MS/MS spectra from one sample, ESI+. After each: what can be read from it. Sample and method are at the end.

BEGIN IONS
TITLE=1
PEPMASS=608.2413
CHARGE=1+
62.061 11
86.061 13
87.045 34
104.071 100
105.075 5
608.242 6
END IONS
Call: Formula candidates: C22H42NO18+, score 0.70. Assuming C22H42NO18+: main product ions: 104.071 C4H10NO2+, 87.045 C4H7O2+, 86.061 C4H8NO+, 62.061 C2H8NO+. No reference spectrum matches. It comes off at 0.7 min.

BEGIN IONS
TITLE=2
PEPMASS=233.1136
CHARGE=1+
56.050 20 C3H6N+
70.066 31 C4H8N+
84.045 81 C4H6NO+
86.061 34 C4H8NO+
87.045 19 C4H7O2+
88.076 19 C4H10NO+
90.056 28 C3H8NO2+
97.029 25 C5H5O2+
98.061 27 C5H8NO+
102.056 38 C4H8NO2+
104.071 92 C4H10NO2+
116.071 65 C5H10NO2+
128.071 23 C6H10NO2+
130.050 30 C5H8NO3+
142.050 19 C6H8NO3+
170.082 49 C8H12NO3+
188.093 44 C8H14NO4+
188.129 17
198.077 19 C9H12NO4+
216.088 100 C9H14NO5+
216.122 42
233.115 29 precursor
END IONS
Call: Likely formula C9H16N2O5 ([M+H]+, ion C9H17N2O5+). (p = 0.84). It comes off at 1.0 min.

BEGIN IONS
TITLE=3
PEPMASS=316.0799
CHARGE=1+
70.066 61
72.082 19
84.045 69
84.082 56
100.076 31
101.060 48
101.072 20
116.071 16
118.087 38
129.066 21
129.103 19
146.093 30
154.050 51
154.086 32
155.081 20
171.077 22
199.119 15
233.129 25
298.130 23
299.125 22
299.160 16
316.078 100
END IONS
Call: Low-mass fragments fit 171.077 C7H11N2O3+, 154.050 C7H8NO3+, 146.093 C5H12N3O2+, 129.103 C6H13N2O+, 129.066 C5H9N2O2+, 118.087 C5H12NO2+, 116.071 C5H10NO2+, 101.072 C4H9N2O+, 101.060 C5H9O2+, 100.076 C5H10NO+, 84.082 C5H10N+, 84.045 C4H6NO+, 72.082 C4H10N+. No confident formula. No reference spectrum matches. It comes off at 0.8 min.

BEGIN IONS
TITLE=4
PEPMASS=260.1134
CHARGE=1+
70.066 32 C4H8N+
81.034 7 C5H5O+
84.082 45 C5H10N+
86.097 23 C5H12N+
97.029 11 C5H5O2+
98.097 7 C6H12N+
100.076 19 C5H10NO+
112.076 8 C6H10NO+
116.071 24 C5H10NO2+
128.071 42 C6H10NO2+
129.103 14
130.087 24 C6H12NO2+
142.087 7 C7H12NO2+
147.113 22
214.108 22 C10H16NO4+
217.132 6
217.155 8
224.092 9
232.119 16 C10H18NO5+
242.102 50
243.105 10
260.113 100 precursor
END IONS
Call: The ion is C11H18NO6+. (p = 1.00). It comes off at 0.7 min.

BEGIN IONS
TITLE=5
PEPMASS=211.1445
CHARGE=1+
80.050 14 C5H6N+
84.082 37 C5H10N+
86.061 18 C4H8NO+
87.045 45 C4H7O2+
96.045 18 C5H6NO+
108.045 13 C6H6NO+
109.077 28 C6H9N2+
110.061 43 C6H8NO+
122.061 21 C7H8NO+
124.088 83
125.072 18 C6H9N2O+
148.076 13 C9H10NO+
150.055 20
152.131 18
166.098 26
167.155 21 C10H19N2+
170.093 26
176.108 75 C11H14NO+
193.134 18 C11H17N2O+
194.080 16
194.118 22 C11H16NO2+
211.145 100 precursor
END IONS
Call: The ion is C11H19N2O2+. (p = 0.99). It comes off at 0.7 min.

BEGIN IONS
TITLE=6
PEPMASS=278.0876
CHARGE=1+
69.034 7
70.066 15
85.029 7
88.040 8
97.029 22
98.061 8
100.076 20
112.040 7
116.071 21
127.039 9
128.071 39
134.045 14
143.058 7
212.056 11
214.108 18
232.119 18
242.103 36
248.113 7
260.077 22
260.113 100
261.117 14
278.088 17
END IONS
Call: Best ion formula, uncertain: C10H16NO8+. It comes off at 0.7 min.

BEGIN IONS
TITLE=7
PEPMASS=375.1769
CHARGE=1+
70.066 79 C4H8N+
72.082 51 C4H10N+
81.035 25 C5H5O+
84.045 30 C4H6NO+
84.082 85 C5H10N+
86.097 22 C5H12N+
96.045 21 C5H6NO+
107.050 100 C7H7O+
110.072 25
128.046 48
148.061 22 C5H10NO4+
154.087 73 C8H12NO2+
172.099 22 C8H14NO3+
197.129 40 C10H17N2O2+
213.124 22 C10H17N2O3+
232.118 21
270.110 26
288.192 24
291.134 44
339.155 22
357.170 39
375.177 62 precursor
END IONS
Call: Best ion formula, uncertain: C16H27N2O8+. (p = 0.60). It comes off at 1.2 min.

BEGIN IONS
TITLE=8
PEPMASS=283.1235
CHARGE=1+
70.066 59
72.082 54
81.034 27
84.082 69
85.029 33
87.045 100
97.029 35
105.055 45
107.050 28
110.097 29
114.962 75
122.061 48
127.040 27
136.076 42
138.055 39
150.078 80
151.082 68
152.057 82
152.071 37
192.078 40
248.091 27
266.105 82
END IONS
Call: Neutral losses: C5H8O4 to 151.082. Low-mass fragments fit 138.055 C7H8NO2+, 136.076 C8H10NO+, 122.061 C7H8NO+, 110.097 C7H12N+, 105.055 C4H9O3+, 97.029 C5H5O2+, 87.045 C4H7O2+, 85.029 C4H5O2+, 84.082 C5H10N+, 81.034 C5H5O+, 72.082 C4H10N+, 70.066 C4H8N+. No confident formula. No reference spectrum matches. It comes off at 1.0 min.

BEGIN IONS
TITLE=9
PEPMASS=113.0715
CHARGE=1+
53.003 5 C3HO+
55.055 9 C4H7+
56.050 4 C3H6N+
60.045 13 C2H6NO+
68.050 48 C4H6N+
69.034 4 C4H5O+
69.071 4
70.066 24 C4H8N+
71.050 6 C4H7O+
72.045 28 C3H6NO+
72.082 38
84.082 4
86.061 13 C4H8NO+
86.097 4
95.013 8
95.061 100 C5H7N2+
96.064 10
96.082 11
99.069 4
113.072 59 precursor
END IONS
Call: Best ion formula, uncertain: C5H9N2O+. The call may need more than this one scan. (p = 0.80). It comes off at 0.7 min.
Possible structures for C5H8N2O [M+H]+ (probability): OCCc1c[nH]cn1 18%; none of these 82%

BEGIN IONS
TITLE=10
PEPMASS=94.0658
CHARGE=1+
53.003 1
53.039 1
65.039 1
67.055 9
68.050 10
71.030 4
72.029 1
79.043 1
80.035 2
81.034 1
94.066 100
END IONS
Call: Neutral losses: HCN to 67.055. Low-mass fragments fit 65.039 C5H5+. No confident formula. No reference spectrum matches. It comes off at 0.8 min.

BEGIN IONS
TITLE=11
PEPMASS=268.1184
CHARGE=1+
70.066 5 C4H8N+
71.050 7 C4H7O+
72.082 16 C4H10N+
87.045 8 C4H7O2+
89.061 17 C4H9O2+
97.029 12 C5H5O2+
107.050 100 C7H7O+
108.053 9
122.072 11
123.045 6 C7H7O2+
127.040 5 C6H7O3+
136.062 8 C4H10NO4+
137.060 6 C8H9O2+
144.066 14 C6H10NO3+
146.082 5 C6H12NO3+
162.077 60 C6H12NO4+
163.079 5
191.083 5
197.129 19
250.119 5
251.102 7
268.117 28 precursor
END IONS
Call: Best ion formula, uncertain: C13H18NO5+. (p = 0.82). It comes off at 1.1 min.
Possible structures for C13H19NO6 [M+H-H2O]+ (probability): O=CC(NCc1ccccc1O)C(O)C(O)C(O)CO 30%; none of these 70%

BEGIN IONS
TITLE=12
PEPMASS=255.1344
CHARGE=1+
70.066 21 C4H8N+
81.034 17 C5H5O+
84.045 11 C4H6NO+
84.082 53 C5H10N+
87.045 11 C4H7O2+
97.029 64 C5H5O2+
97.077 12 C5H9N2+
110.072 11
124.040 14 C6H6NO2+
124.100 35
126.056 30 C6H8NO2+
130.050 12 C5H8NO3+
139.123 100 C8H15N2+
140.127 13
141.103 47 C7H13N2O+
166.087 16 C9H12NO2+
167.119 24 C9H15N2O+
210.124 11
212.141 12
238.122 28
239.103 79 C11H15N2O4+
255.135 68 precursor
END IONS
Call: Best ion formula, uncertain: C12H19N2O4+. (p = 0.60). It comes off at 1.0 min.

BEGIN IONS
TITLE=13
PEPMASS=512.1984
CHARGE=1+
85.029 13 C4H5O2+
86.097 10
97.029 4 C5H5O2+
110.072 81
111.045 9 C6H7O2+
139.039 58 C7H7O3+
140.043 4
171.066 100 C8H11O4+
172.069 8
195.088 6 C7H15O6+
253.094 9 C9H17O8+
284.136 10 C10H22NO8+
END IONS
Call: Tentatively COc1cc(OC2OC(CO)C(O)C(O)C2O)cc(OC)c1OC1OC(CO)C(O)C(O)C1O or a related isomer (C20H30O14, [M+NH4]+). (p = 0.51). It comes off at 1.1 min.

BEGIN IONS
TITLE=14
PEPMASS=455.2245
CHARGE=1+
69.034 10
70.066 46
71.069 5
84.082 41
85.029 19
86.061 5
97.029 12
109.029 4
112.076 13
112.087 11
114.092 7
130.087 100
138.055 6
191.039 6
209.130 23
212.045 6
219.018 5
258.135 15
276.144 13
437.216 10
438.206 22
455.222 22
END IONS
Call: Neutral losses: H2O to 437.216. Low-mass fragments fit 130.087 C6H12NO2+, 114.092 C6H12NO+, 112.087 C5H10N3+, 112.076 C6H10NO+, 97.029 C5H5O2+, 86.061 C4H8NO+, 85.029 C4H5O2+, 84.082 C5H10N+, 70.066 C4H8N+, 69.034 C4H5O+. No confident formula. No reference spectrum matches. It comes off at 0.9 min.

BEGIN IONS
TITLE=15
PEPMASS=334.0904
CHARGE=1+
70.066 57 C4H8N+
81.034 24 C5H5O+
84.082 94 C5H10N+
87.045 22 C4H7O2+
96.045 35 C5H6NO+
98.061 21 C5H8NO+
108.081 61 C7H10N+
118.087 40 C5H12NO2+
126.092 26 C7H12NO+
130.087 57 C6H12NO2+
136.076 22 C8H10NO+
138.092 58 C8H12NO+
146.082 38 C6H12NO3+
152.071 38 C8H10NO2+
154.087 28 C8H12NO2+
217.131 28
233.129 99
268.138 45
299.160 57
316.138 43
317.136 25
317.171 100
END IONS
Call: Likely formula C11H21NO8 ([M+K]+, ion C11H21KNO8+). Another ion of the same compound would help confirm this. (p = 0.84). It comes off at 0.7 min.

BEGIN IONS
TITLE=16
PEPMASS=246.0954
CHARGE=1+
58.066 59 C3H8N+
70.066 16 C4H8N+
72.082 62 C4H10N+
84.082 60 C5H10N+
85.029 16 C4H5O2+
97.029 24 C5H5O2+
100.040 20 C4H6NO2+
100.076 47 C5H10NO+
102.056 14 C4H8NO2+
112.113 83
117.103 17
118.087 18 C5H12NO2+
129.139 37
142.087 15 C7H12NO2+
146.166 27
154.087 36 C8H12NO2+
157.098 12
172.097 48 C8H14NO3+
189.125 16
228.087 25
229.155 100
246.097 29 precursor
END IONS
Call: Likely formula C8H17NO6 ([M+Na]+, ion C8H17NNaO6+). Another ion of the same compound would help confirm this. (p = 0.71). It comes off at 0.7 min.

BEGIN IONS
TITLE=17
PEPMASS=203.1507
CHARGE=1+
70.066 37 C4H8N+
71.050 9 C4H7O+
74.025 21 C2H4NO2+
84.045 45 C4H6NO+
84.082 32 C5H10N+
88.088 11 C3H10N3+
98.061 75 C5H8NO+
98.097 22 C6H12N+
100.076 14 C5H10NO+
116.071 26 C5H10NO2+
126.056 29
130.087 16 C6H12NO2+
138.055 14
140.071 24
143.091 14
143.119 15 C7H15N2O+
144.066 100
157.097 10 C7H13N2O2+
158.082 32
186.076 8
186.113 16
203.153 14 precursor
END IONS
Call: Best ion formula, uncertain: C8H19N4O2+. The call may need more than this one scan. (p = 0.82). It comes off at 0.7 min.
Possible structures for C8H18N4O2 [M+H]+ (probability): Symmetric dimethylarginine, CN=C(NC)NCCCC(N)C(=O)O 13%; none of these 87%

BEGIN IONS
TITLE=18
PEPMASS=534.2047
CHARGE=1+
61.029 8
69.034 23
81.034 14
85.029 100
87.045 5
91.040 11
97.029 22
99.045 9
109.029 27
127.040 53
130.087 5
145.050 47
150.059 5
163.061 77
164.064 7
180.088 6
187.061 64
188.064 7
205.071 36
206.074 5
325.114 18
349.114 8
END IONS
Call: Low-mass fragments fit 127.040 C6H7O3+, 109.029 C6H5O2+, 99.045 C5H7O2+, 97.029 C5H5O2+, 91.040 C3H7O3+, 85.029 C4H5O2+, 81.034 C5H5O+. No confident formula. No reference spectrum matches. It comes off at 0.9 min.

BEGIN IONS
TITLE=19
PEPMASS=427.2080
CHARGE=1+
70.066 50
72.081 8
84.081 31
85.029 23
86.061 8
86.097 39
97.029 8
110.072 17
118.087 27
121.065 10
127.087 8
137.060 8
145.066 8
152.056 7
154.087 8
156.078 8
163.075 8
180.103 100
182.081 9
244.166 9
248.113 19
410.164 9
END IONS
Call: Low-mass fragments fit 156.078 C6H10N3O2+, 154.087 C8H12NO2+, 127.087 C6H11N2O+, 121.065 C8H9O+, 118.087 C5H12NO2+, 110.072 C5H8N3+, 97.029 C5H5O2+, 86.097 C5H12N+, 86.061 C4H8NO+, 85.029 C4H5O2+, 84.081 C5H10N+, 72.081 C4H10N+, 70.066 C4H8N+. No confident formula. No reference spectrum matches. It comes off at 1.2 min.

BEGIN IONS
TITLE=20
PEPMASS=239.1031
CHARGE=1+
74.024 14 C2H4NO2+
87.045 5 C4H7O2+
87.056 9 C3H7N2O+
88.040 17 C3H6NO2+
101.060 4 C5H9O2+
107.050 100 C7H7O+
116.035 11 C4H6NO3+
116.071 7 C5H10NO2+
124.040 15 C6H6NO2+
133.061 30 C4H9N2O3+
134.045 37 C4H8NO4+
140.035 22 C6H6NO3+
150.056 4 C8H8NO2+
194.082 8 C10H12NO3+
222.077 6 C11H12NO4+
239.103 11 precursor
END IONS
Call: Likely formula C11H14N2O4 ([M+H]+, ion C11H15N2O4+). This scan alone may not settle the call. (p = 0.89). It comes off at 1.2 min.

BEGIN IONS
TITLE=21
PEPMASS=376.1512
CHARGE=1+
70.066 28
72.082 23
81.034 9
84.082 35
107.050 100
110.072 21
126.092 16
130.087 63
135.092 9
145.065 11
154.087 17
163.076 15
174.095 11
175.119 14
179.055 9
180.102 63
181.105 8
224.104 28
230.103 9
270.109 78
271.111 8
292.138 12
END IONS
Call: Formula candidates: C18H22N3O6+, score 0.59. The first would be C18H21N3O6 as [M+H]+. Assuming C18H22N3O6+: peaks explained: 270.109 C11H16N3O5+, 224.104 C10H14N3O3+, 179.055 C6H11O6+, 163.076 C10H11O2+, 154.087 C8H12NO2+, 145.065 C10H9O+, 135.092 C8H11N2+, 130.087 C6H12NO2+, 126.092 C7H12NO+, 110.072 C5H8N3+, 107.050 C7H7O+, 84.082 C5H10N+, 81.034 C5H5O+, 72.082 C4H10N+, 70.066 C4H8N+. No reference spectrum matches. It comes off at 1.1 min.

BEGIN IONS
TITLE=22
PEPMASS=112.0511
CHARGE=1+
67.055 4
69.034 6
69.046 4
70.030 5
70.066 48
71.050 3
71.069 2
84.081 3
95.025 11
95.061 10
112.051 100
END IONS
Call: Likely formula C4H5N3O ([M+H]+, ion C4H6N3O+). It comes off at 1.1 min.

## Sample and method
Species: Cyrtopodium glutiniferum
Acquired on: Q Exactive Plus
Preparation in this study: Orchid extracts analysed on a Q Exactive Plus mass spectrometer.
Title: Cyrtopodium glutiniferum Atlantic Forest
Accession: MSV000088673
